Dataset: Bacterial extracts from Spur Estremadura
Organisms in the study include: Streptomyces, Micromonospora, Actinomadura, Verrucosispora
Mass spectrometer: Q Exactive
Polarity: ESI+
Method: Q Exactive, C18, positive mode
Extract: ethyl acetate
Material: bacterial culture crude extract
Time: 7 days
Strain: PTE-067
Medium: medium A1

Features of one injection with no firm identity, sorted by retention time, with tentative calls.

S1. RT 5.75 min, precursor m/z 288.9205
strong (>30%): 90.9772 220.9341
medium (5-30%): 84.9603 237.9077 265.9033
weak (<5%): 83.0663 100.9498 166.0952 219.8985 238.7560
Likely inorganic or metal-containing ion. Estimated probability 0.80.

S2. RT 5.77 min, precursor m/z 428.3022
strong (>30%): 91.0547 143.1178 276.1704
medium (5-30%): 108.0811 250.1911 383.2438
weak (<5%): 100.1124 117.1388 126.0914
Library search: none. Formula candidates: C24H38N5O2+ 0.74. If right, neutral C24H37N5O2, [M+H]+. Under C24H38N5O2+: assigned ions: 383.2438 C22H31N4O2+, 276.1704 C15H22N3O2+, 250.1911 C14H24N3O+, 143.1178 C7H15N2O+, 108.0811 C7H10N+, 91.0547 C7H7+. Neutral losses: C2H7N to 383.2438.

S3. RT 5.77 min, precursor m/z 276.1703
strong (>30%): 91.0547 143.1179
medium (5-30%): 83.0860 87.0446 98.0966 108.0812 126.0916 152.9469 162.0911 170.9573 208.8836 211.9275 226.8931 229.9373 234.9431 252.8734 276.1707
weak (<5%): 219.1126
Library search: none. Formula candidates: C15H22N3O2+ 0.46. Low-mass fragments fit 143.1179 C7H15N2O+, 126.0916 C7H12NO+, 108.0812 C7H10N+, 98.0966 C6H12N+, 91.0547 C7H7+, 87.0446 C4H7O2+, 83.0860 C6H11+. Commonly read as 91.0547 (benzyl or tropylium), though other structures fit.

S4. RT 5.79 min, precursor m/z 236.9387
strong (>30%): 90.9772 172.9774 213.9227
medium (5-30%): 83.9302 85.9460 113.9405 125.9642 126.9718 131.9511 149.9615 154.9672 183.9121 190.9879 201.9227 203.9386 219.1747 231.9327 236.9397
Likely inorganic or metal-containing ion. Estimated probability 0.80.

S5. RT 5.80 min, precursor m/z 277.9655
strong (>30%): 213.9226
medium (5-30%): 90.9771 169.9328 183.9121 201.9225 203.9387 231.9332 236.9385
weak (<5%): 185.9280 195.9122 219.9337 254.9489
Likely inorganic or metal-containing ion. Estimated probability 0.80.

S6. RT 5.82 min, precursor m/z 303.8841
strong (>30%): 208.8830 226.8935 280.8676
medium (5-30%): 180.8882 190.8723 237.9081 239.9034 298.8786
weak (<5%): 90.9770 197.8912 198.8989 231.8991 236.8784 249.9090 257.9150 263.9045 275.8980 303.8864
Likely inorganic or metal-containing ion. Estimated probability 0.80.

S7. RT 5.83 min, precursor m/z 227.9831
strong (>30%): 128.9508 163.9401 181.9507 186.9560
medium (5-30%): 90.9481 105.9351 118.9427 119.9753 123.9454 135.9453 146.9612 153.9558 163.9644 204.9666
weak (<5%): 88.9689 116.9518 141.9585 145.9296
Likely inorganic or metal-containing ion. Estimated probability 0.80.

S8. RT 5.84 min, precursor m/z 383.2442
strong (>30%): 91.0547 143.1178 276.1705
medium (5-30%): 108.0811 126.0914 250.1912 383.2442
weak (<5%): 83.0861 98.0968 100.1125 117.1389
[M+H]+ of C22H30N4O2, probably 1-benzyl-3-[6-(benzylcarbamoylamino)hexyl]urea, O=C(NCCCCCCNC(=O)NCc1ccccc1)NCc1ccccc1. Class: Benzene and substituted derivatives. Estimated probability 0.74.
Fragment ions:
- 383.2442 = precursor
- 276.1705 = C15H22N3O2+
- 250.1912 = C14H24N3O+
- 143.1178 = C7H15N2O+
- 126.0914 = C7H12NO+
- 108.0811 = C7H10N+
- 91.0547 = C7H7+ benzyl/tropylium
Candidates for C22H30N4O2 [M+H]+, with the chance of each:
- 1-benzyl-3-[6-(benzylcarbamoylamino)hexyl]urea, O=C(NCCCCCCNC(=O)NCc1ccccc1)NCc1ccccc1, p=74%
- none of these, p=26%

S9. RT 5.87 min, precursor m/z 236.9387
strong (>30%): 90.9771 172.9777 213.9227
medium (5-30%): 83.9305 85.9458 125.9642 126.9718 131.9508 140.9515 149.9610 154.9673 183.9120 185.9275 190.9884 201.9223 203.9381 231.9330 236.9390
Likely inorganic or metal-containing ion. Estimated probability 0.80.

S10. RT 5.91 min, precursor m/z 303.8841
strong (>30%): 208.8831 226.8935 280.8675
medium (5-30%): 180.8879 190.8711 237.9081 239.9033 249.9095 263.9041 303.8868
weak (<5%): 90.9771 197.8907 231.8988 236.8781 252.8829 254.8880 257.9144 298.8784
Likely inorganic or metal-containing ion. Estimated probability 0.80.

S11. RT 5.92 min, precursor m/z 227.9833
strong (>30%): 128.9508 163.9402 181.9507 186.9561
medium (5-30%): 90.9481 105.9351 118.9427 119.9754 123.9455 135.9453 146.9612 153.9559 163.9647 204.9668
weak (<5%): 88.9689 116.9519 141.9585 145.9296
Likely inorganic or metal-containing ion. Estimated probability 0.80.

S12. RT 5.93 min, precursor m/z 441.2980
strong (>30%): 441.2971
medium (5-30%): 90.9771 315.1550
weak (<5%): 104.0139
Best ion formula, uncertain: C26H42NaO4+.

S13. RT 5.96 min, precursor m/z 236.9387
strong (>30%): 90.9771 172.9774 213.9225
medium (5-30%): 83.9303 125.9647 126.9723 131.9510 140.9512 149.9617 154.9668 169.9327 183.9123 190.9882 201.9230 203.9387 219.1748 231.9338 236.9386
Likely inorganic or metal-containing ion. Estimated probability 0.80.

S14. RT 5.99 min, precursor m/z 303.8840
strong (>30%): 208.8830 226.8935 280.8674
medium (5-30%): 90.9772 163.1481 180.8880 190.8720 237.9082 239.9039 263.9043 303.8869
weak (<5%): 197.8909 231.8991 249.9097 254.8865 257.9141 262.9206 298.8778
Likely inorganic or metal-containing ion. Estimated probability 0.80.

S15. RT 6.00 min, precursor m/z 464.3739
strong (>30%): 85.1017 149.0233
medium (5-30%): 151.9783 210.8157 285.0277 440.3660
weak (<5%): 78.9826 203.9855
Ion C28H50NO4+, likely [M+NH4]+ of C28H46O4; structure open. Class: Benzene and substituted derivatives. Estimated probability 0.71.
Fragment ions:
- 149.0233 = C8H5O3+
- 85.1017 = C6H13+
Candidates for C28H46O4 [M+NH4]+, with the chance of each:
- Didecyl phthalate, CCCCCCCCCCOC(=O)c1ccccc1C(=O)OCCCCCCCCCC, p=30%
- 2-(15-methyl-6-propylhexadecan-7-yl)oxycarbonylbenzoic acid, CCCCCC(CCC)C(CCCCCCCC(C)C)OC(=O)c1ccccc1C(=O)O, p=3%
- none of these, p=67%

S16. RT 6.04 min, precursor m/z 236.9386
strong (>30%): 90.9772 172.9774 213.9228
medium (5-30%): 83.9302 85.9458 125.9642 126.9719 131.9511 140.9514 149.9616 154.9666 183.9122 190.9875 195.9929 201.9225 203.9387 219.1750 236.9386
Likely inorganic or metal-containing ion. Estimated probability 0.80.

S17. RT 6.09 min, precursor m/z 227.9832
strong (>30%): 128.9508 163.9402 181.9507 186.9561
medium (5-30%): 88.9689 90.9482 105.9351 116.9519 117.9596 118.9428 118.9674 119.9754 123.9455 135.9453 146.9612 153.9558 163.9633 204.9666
Likely inorganic or metal-containing ion. Estimated probability 0.80.

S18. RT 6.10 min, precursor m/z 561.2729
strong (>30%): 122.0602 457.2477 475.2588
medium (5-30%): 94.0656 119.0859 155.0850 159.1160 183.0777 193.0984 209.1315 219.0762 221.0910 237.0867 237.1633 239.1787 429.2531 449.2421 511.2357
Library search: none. No formula scored well. Low-mass fragments fit 122.0602 C7H8NO+, 119.0859 C9H11+, 94.0656 C6H8N+.

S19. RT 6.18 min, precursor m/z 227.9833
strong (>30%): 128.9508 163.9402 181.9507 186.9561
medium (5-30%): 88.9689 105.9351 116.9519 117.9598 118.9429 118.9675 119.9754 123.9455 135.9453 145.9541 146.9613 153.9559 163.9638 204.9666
Likely inorganic or metal-containing ion. Estimated probability 0.80.

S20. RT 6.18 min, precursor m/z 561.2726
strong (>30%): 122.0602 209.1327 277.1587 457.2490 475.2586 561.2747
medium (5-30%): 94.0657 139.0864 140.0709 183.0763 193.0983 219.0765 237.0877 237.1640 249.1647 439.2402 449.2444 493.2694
Ion C30H42ClN2O6+, likely [M+H]+ of C30H41ClN2O6; structure open. Another ion of the same compound would help confirm this. Estimated probability 0.84.
Fragment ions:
- 561.2747 = precursor
- 493.2694 = C29H37N2O5+
- 277.1587 = C20H21O+
- 249.1647 = C19H21+
- 237.1640 = C18H21+
- 237.0877 = C11H13N2O4+
- 219.0765 = C11H11N2O3+
- 209.1327 = C16H17+
- 183.0763 = C8H11N2O3+
- 140.0709 = C7H10NO2+
- 139.0864 = C7H11N2O+
- 122.0602 = C7H8NO+
- 94.0657 = C6H8N+

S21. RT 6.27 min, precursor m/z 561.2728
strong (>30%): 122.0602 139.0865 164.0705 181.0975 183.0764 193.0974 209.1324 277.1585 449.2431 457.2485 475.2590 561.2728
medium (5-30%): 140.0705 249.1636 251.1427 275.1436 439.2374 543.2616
Ion C30H42ClN2O6+, likely [M+H]+ of C30H41ClN2O6; structure open. Another ion of the same compound would help confirm this. Estimated probability 0.84.
Fragment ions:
- 561.2728 = precursor
- 543.2616 = C30H40ClN2O5+
- 277.1585 = C20H21O+
- 275.1436 = C20H19O+
- 251.1427 = C18H19O+
- 249.1636 = C19H21+
- 209.1324 = C16H17+
- 193.0974 = C10H13N2O2+
- 183.0764 = C8H11N2O3+
- 181.0975 = C9H13N2O2+
- 164.0705 = C9H10NO2+
- 140.0705 = C7H10NO2+
- 139.0865 = C7H11N2O+
- 122.0602 = C7H8NO+

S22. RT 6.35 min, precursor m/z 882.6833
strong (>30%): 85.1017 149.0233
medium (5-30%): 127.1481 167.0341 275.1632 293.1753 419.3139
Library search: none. No formula scored well. Low-mass fragments fit 127.1481 C9H19+, 85.1017 C6H13+.

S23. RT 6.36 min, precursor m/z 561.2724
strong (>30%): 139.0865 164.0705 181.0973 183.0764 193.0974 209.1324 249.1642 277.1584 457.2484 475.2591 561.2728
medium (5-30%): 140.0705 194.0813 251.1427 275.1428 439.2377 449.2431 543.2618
Ion C30H42ClN2O6+, likely [M+H]+ of C30H41ClN2O6; structure open. Another ion of the same compound would help confirm this. Estimated probability 0.84.
Fragment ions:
- 561.2728 = precursor
- 543.2618 = C30H40ClN2O5+
- 277.1584 = C20H21O+
- 275.1428 = C20H19O+
- 251.1427 = C18H19O+
- 249.1642 = C19H21+
- 209.1324 = C16H17+
- 194.0813 = C10H12NO3+
- 193.0974 = C10H13N2O2+
- 183.0764 = C8H11N2O3+
- 181.0973 = C9H13N2O2+
- 164.0705 = C9H10NO2+
- 140.0705 = C7H10NO2+
- 139.0865 = C7H11N2O+

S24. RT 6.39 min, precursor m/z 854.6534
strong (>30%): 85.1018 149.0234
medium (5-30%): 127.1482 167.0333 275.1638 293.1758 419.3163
Tentatively Diisononyl phthalate, CC(C)CCCCCCOC(=O)c1ccccc1C(=O)OCCCCCCC(C)C or a related isomer (C26H42O4, [2M+NH4]+). Another ion of the same compound would help confirm this. Estimated probability 0.66.
Fragment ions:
- 419.3163 = C26H43O4+
- 293.1758 = C17H25O4+
- 275.1638 = C17H23O3+
- 167.0333 = C8H7O4+
- 149.0234 = C8H5O3+
- 127.1482 = C9H19+
- 85.1018 = C6H13+

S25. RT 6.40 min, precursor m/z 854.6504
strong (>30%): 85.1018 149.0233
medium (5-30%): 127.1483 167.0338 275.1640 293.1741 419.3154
Tentatively Diisononyl phthalate, CC(C)CCCCCCOC(=O)c1ccccc1C(=O)OCCCCCCC(C)C or a related isomer (C26H42O4, [2M+NH4]+). Class: Benzene and substituted derivatives. Another ion of the same compound would help confirm this. Estimated probability 0.53.
Fragment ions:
- 419.3154 = C26H43O4+
- 293.1741 = C17H25O4+
- 275.1640 = C17H23O3+
- 167.0338 = C8H7O4+
- 149.0233 = C8H5O3+
- 127.1483 = C9H19+
- 85.1018 = C6H13+
